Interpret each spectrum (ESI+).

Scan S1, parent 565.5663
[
281.296 <0.20> C18H37N2+
282.280 <0.96> C18H36NO+
283.283 <0.22>
299.306 <0.22> C18H39N2O+
300.309 <0.07>
309.327 <0.20> C20H41N2+
310.311 <1.00> C20H40NO+
311.314 <0.27>
327.337 <0.20> C20H43N2O+
565.569 <0.08> C36H73N2O2+ (precursor)
]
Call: Likely N-[2-(hexadecanoylamino)ethyl]octadecanamide, CCCCCCCCCCCCCCCCCC(=O)NCCNC(=O)CCCCCCCCCCCCCCC or a close isomer (C36H72N2O2, [M+H]+). Likely class: Fatty Acyls. (p = 0.73). Eluted at 9.7 min.
Possible structures for C36H72N2O2 [M+H]+ (probability): N-[2-(hexadecanoylamino)ethyl]octadecanamide, CCCCCCCCCCCCCCCCCC(=O)NCCNC(=O)CCCCCCCCCCCCCCC, p=0.73; none of these, p=0.27

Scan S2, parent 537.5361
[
281.296 <0.15> C18H37N2+
282.280 <1.00> C18H36NO+
283.284 <0.21>
284.286 <0.02>
299.306 <0.22> C18H39N2O+
300.310 <0.06>
537.534 <0.03> C34H69N2O2+ (precursor)
]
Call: [M+H]+ of C34H68N2O2; a weak lead is N-[2-(hexadecanoylamino)ethyl]hexadecanamide, CCCCCCCCCCCCCCCC(=O)NCCNC(=O)CCCCCCCCCCCCCCC or something close to it. Likely class: Fatty Acyls. (p = 0.68). Eluted at 11.4 min.
Possible structures for C34H68N2O2 [M+H]+ (probability): N-[2-(hexadecanoylamino)ethyl]hexadecanamide, CCCCCCCCCCCCCCCC(=O)NCCNC(=O)CCCCCCCCCCCCCCC, p=0.68; none of these, p=0.32

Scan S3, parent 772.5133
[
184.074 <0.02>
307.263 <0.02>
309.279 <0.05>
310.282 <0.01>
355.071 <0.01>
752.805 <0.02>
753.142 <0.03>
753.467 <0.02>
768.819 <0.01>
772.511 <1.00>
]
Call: Probably PS 35:3, C41H74NO10P, as [M+H]+. Eluted at 10.6 min.

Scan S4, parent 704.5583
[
184.074 <0.20> C5H15NO4P+
264.269 <0.57> C18H34N+
265.273 <0.44>
282.280 <0.10> C18H36NO+
339.289 <0.14> C21H39O3+
340.359 <0.09> C22H46NO+
521.511 <0.13> C38H65+
563.538 <1.00> C37H71O3+
564.542 <0.47>
565.545 <0.12>
]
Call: The ion is C39H79NO7P+. Likely class: Glycerophospholipids. This scan alone may not settle the call. (p = 0.96). Eluted at 9.8 min.

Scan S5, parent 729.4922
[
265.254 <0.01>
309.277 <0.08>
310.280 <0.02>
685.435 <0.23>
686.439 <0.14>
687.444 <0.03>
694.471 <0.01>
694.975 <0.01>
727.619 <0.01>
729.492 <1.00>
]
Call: Ranked ion formulas (unconfirmed): C41H70NaO9+ 0.18. Eluted at 11.1 min.

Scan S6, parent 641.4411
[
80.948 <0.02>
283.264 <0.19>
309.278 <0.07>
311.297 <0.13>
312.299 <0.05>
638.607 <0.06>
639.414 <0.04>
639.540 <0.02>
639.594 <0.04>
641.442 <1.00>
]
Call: Ranked ion formulas (unconfirmed): C39H61O7+ 0.26. Eluted at 11.2 min.

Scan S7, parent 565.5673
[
281.296 <0.18> C18H37N2+
282.280 <0.84> C18H36NO+
283.284 <0.18>
299.306 <0.18> C18H39N2O+
300.309 <0.05>
309.327 <0.16> C20H41N2+
310.312 <1.00> C20H40NO+
311.314 <0.18>
327.337 <0.21> C20H43N2O+
565.564 <0.05> C36H73N2O2+ (precursor)
]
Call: Likely N-[2-(hexadecanoylamino)ethyl]octadecanamide, CCCCCCCCCCCCCCCCCC(=O)NCCNC(=O)CCCCCCCCCCCCCCC or a close isomer (C36H72N2O2, [M+H]+). Likely class: Fatty Acyls. (p = 0.73). Eluted at 9.7 min.
Possible structures for C36H72N2O2 [M+H]+ (probability): N-[2-(hexadecanoylamino)ethyl]octadecanamide, CCCCCCCCCCCCCCCCCC(=O)NCCNC(=O)CCCCCCCCCCCCCCC, p=0.73; none of these, p=0.27

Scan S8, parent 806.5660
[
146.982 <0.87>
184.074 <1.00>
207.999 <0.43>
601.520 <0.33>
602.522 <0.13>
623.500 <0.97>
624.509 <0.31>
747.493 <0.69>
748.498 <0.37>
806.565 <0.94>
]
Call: Losses from the precursor: C3H9N to 747.493. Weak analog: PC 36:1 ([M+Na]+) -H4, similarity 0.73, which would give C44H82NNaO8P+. Eluted at 9.7 min.

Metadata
Sample origin: Homo sapiens
Acquired on: maXis
Method: Vials
Extract: methanol
Time: time point 2
Material: saliva
Project: SEED - Saliva Metabolomics
Tags: SEED, Saliva
MassIVE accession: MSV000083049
